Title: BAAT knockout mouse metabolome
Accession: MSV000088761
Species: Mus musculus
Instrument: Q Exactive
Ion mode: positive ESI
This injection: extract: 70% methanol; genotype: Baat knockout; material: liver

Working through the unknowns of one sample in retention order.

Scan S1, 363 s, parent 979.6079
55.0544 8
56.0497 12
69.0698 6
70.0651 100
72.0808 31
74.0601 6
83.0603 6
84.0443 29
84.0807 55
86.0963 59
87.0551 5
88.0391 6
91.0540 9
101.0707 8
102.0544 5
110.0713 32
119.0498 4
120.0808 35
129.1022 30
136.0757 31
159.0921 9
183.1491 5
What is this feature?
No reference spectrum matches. No confident formula. Low-mass fragments fit 159.0921 C10H11N2+, 136.0757 C8H10NO+, 110.0713 C5H8N3+, 101.0707 C4H9N2O+, 91.0540 C7H7+, 88.0391 C3H6NO2+, 86.0963 C5H12N+, 84.0807 C5H10N+, 84.0443 C4H6NO+, 83.0603 C4H7N2+, 74.0601 C3H8NO+, 72.0808 C4H10N+, 70.0651 C4H8N+, 69.0698 C5H9+, 56.0497 C3H6N+, 55.0544 C4H7+. Commonly read as 136.0757 (tyrosine immonium), 110.0713 (histidine immonium), 86.0963 (leucine or isoleucine immonium), though other structures fit.

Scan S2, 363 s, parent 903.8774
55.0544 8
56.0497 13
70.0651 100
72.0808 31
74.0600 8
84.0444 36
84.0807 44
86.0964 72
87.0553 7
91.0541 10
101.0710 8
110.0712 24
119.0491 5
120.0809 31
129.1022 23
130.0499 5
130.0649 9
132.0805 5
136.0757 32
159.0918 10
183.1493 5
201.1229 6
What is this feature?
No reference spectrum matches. No confident formula. Low-mass fragments fit 159.0918 C10H11N2+, 136.0757 C8H10NO+, 130.0649 C9H8N+, 110.0712 C5H8N3+, 101.0710 C4H9N2O+, 91.0541 C7H7+, 87.0553 C3H7N2O+, 86.0964 C5H12N+, 84.0807 C5H10N+, 84.0444 C4H6NO+, 74.0600 C3H8NO+, 72.0808 C4H10N+, 70.0651 C4H8N+, 56.0497 C3H6N+, 55.0544 C4H7+. Commonly read as 136.0757 (tyrosine immonium), 110.0712 (histidine immonium), 86.0964 (leucine or isoleucine immonium), though other structures fit.

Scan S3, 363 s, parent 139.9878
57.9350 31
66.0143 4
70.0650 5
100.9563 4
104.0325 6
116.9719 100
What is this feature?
Reads as inorganic or metal-containing ion. This scan alone may not settle the call.

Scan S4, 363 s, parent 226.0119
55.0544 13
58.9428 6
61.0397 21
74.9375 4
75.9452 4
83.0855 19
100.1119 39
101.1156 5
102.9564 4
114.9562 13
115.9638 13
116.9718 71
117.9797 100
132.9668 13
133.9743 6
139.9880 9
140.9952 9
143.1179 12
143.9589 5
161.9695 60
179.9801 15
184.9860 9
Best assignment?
Reads as inorganic or metal-containing ion.

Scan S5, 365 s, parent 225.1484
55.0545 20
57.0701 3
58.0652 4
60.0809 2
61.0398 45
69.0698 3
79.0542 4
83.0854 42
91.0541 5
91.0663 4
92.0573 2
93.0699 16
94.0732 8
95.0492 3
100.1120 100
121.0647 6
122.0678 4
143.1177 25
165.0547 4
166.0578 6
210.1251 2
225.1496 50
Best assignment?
Tentative composition C13H21O3+. This scan alone may not settle the call.

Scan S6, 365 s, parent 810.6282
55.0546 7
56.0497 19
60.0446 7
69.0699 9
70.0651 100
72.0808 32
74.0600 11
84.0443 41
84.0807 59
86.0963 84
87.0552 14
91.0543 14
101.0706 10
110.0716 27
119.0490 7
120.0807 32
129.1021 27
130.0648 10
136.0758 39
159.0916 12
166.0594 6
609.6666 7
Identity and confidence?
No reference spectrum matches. No confident formula. Low-mass fragments fit 159.0916 C10H11N2+, 136.0758 C8H10NO+, 130.0648 C9H8N+, 101.0706 C4H9N2O+, 91.0543 C7H7+, 87.0552 C3H7N2O+, 86.0963 C5H12N+, 84.0807 C5H10N+, 84.0443 C4H6NO+, 74.0600 C3H8NO+, 72.0808 C4H10N+, 70.0651 C4H8N+, 69.0699 C5H9+, 60.0446 C2H6NO+, 56.0497 C3H6N+, 55.0546 C4H7+. Commonly read as 136.0758 (tyrosine immonium), 86.0963 (leucine or isoleucine immonium), 84.0807 (lysine or pipecolate immonium), though other structures fit.

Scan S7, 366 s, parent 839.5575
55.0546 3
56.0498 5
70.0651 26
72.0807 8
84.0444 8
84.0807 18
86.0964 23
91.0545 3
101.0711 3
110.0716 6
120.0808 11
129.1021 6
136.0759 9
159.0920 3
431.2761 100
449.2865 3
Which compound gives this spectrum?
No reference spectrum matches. No confident formula. Low-mass fragments fit 136.0759 C8H10NO+, 86.0964 C5H12N+, 84.0807 C5H10N+, 84.0444 C4H6NO+, 72.0807 C4H10N+, 70.0651 C4H8N+, 56.0498 C3H6N+. Commonly read as 86.0964 (leucine or isoleucine immonium), 84.0807 (lysine or pipecolate immonium), 70.0651 (proline immonium), though other structures fit.

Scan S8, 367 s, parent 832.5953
70.0651 6
81.0699 6 C6H9+
95.0854 5 C7H11+
105.0700 7 C8H9+
107.0855 9 C8H11+
119.0854 8 C9H11+
133.1013 7 C10H13+
145.1012 7 C11H13+
147.1166 11 C11H15+
159.1169 9 C12H15+
199.1475 5 C15H19+
211.1481 5 C16H19+
213.1635 7 C16H21+
253.1948 10 C19H25+
254.2035 12 C19H26+•
353.2471 17 C24H33O2+
355.2626 36 C24H35O2+
371.2574 28 C24H35O3+
373.2729 100 C24H37O3+
391.2813 7
424.3040 21 C24H42NO5+
426.3205 8 C24H44NO5+
Identity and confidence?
Tentative composition C48H82NO10+. This scan alone may not settle the call.

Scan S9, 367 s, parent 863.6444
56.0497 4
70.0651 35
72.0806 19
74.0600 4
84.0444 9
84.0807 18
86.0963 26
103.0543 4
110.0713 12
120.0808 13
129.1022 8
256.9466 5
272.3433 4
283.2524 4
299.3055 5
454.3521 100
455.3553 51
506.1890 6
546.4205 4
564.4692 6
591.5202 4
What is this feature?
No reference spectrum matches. No confident formula. Low-mass fragments fit 110.0713 C5H8N3+, 86.0963 C5H12N+, 84.0807 C5H10N+, 84.0444 C4H6NO+, 72.0806 C4H10N+, 70.0651 C4H8N+. Commonly read as 86.0963 (leucine or isoleucine immonium), 84.0807 (lysine or pipecolate immonium), 70.0651 (proline immonium), though other structures fit.

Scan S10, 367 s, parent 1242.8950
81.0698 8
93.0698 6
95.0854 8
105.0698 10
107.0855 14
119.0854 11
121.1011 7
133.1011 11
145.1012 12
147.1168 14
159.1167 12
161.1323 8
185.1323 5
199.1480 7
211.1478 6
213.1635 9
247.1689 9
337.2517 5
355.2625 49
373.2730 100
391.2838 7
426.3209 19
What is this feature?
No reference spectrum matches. No confident formula. Low-mass fragments fit 161.1323 C12H17+, 159.1167 C12H15+, 147.1168 C11H15+, 145.1012 C11H13+, 133.1011 C10H13+, 121.1011 C9H13+, 119.0854 C9H11+, 107.0855 C8H11+, 105.0698 C8H9+, 95.0854 C7H11+, 93.0698 C7H9+, 81.0698 C6H9+.

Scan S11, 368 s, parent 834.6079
81.0697 6 C6H9+
93.0698 5 C7H9+
95.0854 7 C7H11+
105.0698 7 C8H9+
107.0854 9 C8H11+
119.0855 8 C9H11+
121.1013 4 C9H13+
133.1010 7 C10H13+
145.1011 8 C11H13+
147.1167 9 C11H15+
157.1012 4 C12H13+
159.1167 8 C12H15+
161.1325 4 C12H17+
185.1325 5 C14H17+
199.1480 6 C15H19+
213.1634 10 C16H21+
245.1539 5 C16H21O2+
337.2525 5 C24H33O+
355.2625 85 C24H35O2+
373.2730 100 C24H37O3+
391.2832 8 C24H39O4+
426.3210 25 C24H44NO5+
Which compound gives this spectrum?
[2M+NH4]+ of C24H40O5; best candidate, uncertain: cholic acid, CC(CCC(=O)O)C1CCC2C3C(O)CC4CC(O)CCC4(C)C3CC(O)C12C. Class: Steroids and steroid derivatives. Another ion of the same compound would help confirm this.

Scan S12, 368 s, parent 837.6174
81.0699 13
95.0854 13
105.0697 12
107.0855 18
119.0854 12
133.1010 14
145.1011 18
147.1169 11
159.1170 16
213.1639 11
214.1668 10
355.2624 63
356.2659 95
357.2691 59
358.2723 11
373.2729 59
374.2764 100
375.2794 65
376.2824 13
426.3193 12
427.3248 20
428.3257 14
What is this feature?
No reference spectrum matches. No confident formula. Low-mass fragments fit 159.1170 C12H15+, 147.1169 C11H15+, 145.1011 C11H13+, 133.1010 C10H13+, 119.0854 C9H11+, 107.0855 C8H11+, 105.0697 C8H9+, 95.0854 C7H11+, 81.0699 C6H9+.

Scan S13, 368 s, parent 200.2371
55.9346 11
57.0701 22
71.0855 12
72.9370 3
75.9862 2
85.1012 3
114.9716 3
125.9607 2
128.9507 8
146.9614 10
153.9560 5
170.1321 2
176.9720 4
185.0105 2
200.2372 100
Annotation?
The ion is C13H30N+.

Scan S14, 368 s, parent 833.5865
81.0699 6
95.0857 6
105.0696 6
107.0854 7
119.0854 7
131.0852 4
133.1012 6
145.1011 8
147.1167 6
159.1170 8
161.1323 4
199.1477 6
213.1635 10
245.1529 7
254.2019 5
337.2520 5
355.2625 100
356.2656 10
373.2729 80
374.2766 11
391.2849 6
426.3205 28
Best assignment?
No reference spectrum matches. No confident formula. Low-mass fragments fit 159.1170 C12H15+, 147.1167 C11H15+, 145.1011 C11H13+, 133.1012 C10H13+, 119.0854 C9H11+, 107.0854 C8H11+, 105.0696 C8H9+, 95.0857 C7H11+, 81.0699 C6H9+.

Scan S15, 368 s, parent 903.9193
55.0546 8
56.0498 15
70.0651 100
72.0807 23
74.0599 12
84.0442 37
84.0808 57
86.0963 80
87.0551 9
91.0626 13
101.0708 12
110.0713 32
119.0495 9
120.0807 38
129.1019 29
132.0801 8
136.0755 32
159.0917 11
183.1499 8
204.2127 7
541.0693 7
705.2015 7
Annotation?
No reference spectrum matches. No confident formula. Low-mass fragments fit 159.0917 C10H11N2+, 136.0755 C8H10NO+, 132.0801 C9H10N+, 110.0713 C5H8N3+, 101.0708 C4H9N2O+, 87.0551 C3H7N2O+, 86.0963 C5H12N+, 84.0808 C5H10N+, 84.0442 C4H6NO+, 74.0599 C3H8NO+, 72.0807 C4H10N+, 70.0651 C4H8N+, 56.0498 C3H6N+, 55.0546 C4H7+. Commonly read as 136.0755 (tyrosine immonium), 110.0713 (histidine immonium), 86.0963 (leucine or isoleucine immonium), though other structures fit.

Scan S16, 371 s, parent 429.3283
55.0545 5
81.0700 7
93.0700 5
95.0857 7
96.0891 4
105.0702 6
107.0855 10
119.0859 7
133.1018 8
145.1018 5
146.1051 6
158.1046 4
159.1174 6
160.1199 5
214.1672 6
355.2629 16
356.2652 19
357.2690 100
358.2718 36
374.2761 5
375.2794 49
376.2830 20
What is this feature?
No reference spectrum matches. No confident formula. Low-mass fragments fit 159.1174 C12H15+, 145.1018 C11H13+, 133.1018 C10H13+, 119.0859 C9H11+, 107.0855 C8H11+, 105.0702 C8H9+, 95.0857 C7H11+, 81.0700 C6H9+.

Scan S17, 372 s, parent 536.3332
60.0810 11 C3H10N+
67.0542 2
71.0730 3
86.0963 42 C5H12N+
95.0854 4
104.1069 46 C5H14NO+
107.0855 3
109.1013 2
121.1012 3
124.9997 21 C2H6O4P+
184.0732 100 C5H15NO4P+
299.0618 3
385.3078 5
403.3196 7
437.0911 2
500.3087 5
518.3240 23 C26H49NO7P+
What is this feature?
Tentatively the lipid LPC 18:2;O (C26H50NO8P, [M+H]+).

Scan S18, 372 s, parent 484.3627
81.0698 9 C6H9+
91.0540 7 C7H7+
93.0697 14 C7H9+
95.0855 17 C7H11+
105.0697 15 C8H9+
107.0854 13 C8H11+
119.0852 13 C9H11+
121.1012 9 C9H13+
131.0855 7 C10H11+
133.1010 10 C10H13+
145.1013 19 C11H13+
147.1169 13 C11H15+
157.1010 8 C12H13+
159.1170 15 C12H15+
161.1322 9 C12H17+
171.1170 7 C13H15+
173.1322 9 C13H17+
213.1635 8 C16H21+
227.1792 8 C17H23+
395.2941 10 C27H39O2+
413.3042 100 C27H41O3+
431.3148 59 C27H43O4+
Best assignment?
Ion C27H50NO6+, likely [M+NH4]+ of C27H46O6; structure open. Class: Steroids and steroid derivatives.
Chance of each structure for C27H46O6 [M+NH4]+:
0.16 CC(CCC(O)C(C)C(=O)O)C1CCC2C3C(O)CC4CC(O)CCC4(C)C3CC(O)C12C
0.15 CC(CCCC(CO)C(=O)O)C1CCC2C3C(O)CC4CC(O)CCC4(C)C3CC(O)C12C
0.09 CC(CC(O)CC(C)C1CCC2C3C(O)CC4CC(O)CCC4(C)C3CC(O)C12C)C(=O)O
0.04 CC(CCCC(C)C1CCC2C3C(O)C(O)C4CC(O)CCC4(C)C3CC(O)C12C)C(=O)O
0.03 CC(CCC(O)C(C)C1CCC2C3C(O)CC4CC(O)CCC4(C)C3CC(O)C12C)C(=O)O
0.53 none of these

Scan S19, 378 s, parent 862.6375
55.0546 2
56.0498 3
70.0651 30 C4H8N+
72.0809 6 C4H10N+
84.0446 12 C4H6NO+
84.0808 22 C5H10N+
86.0963 15 C5H12N+
91.0542 3
110.0714 16
120.0810 8
129.1029 8
132.0818 3
136.0760 4 C8H10NO+
174.0169 3
203.0183 3
257.2279 4
298.6804 3
373.2728 4 C24H37O3+
391.2856 6 C24H39O4+
454.3518 100 C26H48NO5+
Identity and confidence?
[2M+NH4]+ of C25H42O5; a weak lead is Cholic Acid, Methyl Ester, COC(=O)CCC(C)C1CCC2C3C(O)CC4CC(O)CCC4(C)C3CC(O)C12C or something close to it. Another ion of the same compound would help confirm this.

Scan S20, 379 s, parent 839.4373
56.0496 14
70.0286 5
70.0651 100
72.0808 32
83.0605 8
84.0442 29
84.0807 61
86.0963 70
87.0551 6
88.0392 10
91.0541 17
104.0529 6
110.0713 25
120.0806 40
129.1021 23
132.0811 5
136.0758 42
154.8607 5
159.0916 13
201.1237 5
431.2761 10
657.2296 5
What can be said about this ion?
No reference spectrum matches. No confident formula. Low-mass fragments fit 159.0916 C10H11N2+, 136.0758 C8H10NO+, 110.0713 C5H8N3+, 91.0541 C7H7+, 88.0392 C3H6NO2+, 87.0551 C3H7N2O+, 86.0963 C5H12N+, 84.0807 C5H10N+, 84.0442 C4H6NO+, 83.0605 C4H7N2+, 72.0808 C4H10N+, 70.0651 C4H8N+, 70.0286 C3H4NO+, 56.0496 C3H6N+. Commonly read as 136.0758 (tyrosine immonium), 110.0713 (histidine immonium), 91.0541 (benzyl or tropylium), though other structures fit.

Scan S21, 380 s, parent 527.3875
75.0262 100 C3H7S+
81.0697 8 C6H9+
92.0526 24 C3H10NS+
95.0851 7 C7H11+
107.0857 8 C8H11+
133.1013 9 C10H13+
157.1008 7 C12H13+
174.0945 10 C8H16NOS+
199.1477 8 C15H19+
209.1336 12
213.1636 11 C16H21+
227.0993 7
227.1429 8 C16H19O+
227.1792 6 C17H23+
319.2434 18
337.2521 22 C16H37N2O3S+
428.2980 82 C27H42NOS+
446.3083 41 C27H44NO2S+
464.3185 15 C27H46NO3S+
482.3283 29 C27H48NO4S+
Best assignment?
Ion C29H55N2O4S+, likely [M+NH4]+ of C29H51NO4S; structure open. Class: Steroids and steroid derivatives.

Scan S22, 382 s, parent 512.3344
60.0809 17 C3H10N+
71.0729 3
86.0964 47 C5H12N+
98.9841 4
104.1069 100 C5H14NO+
110.8491 2
124.9999 20 C2H6O4P+
184.0733 80 C5H15NO4P+
254.1569 2
415.1867 3
494.3239 9 C24H49NO7P+
512.3342 54 C24H51NO8P+ precursor
What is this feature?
Tentatively the lipid LPC 16:0;O (C24H50NO8P, [M+H]+).
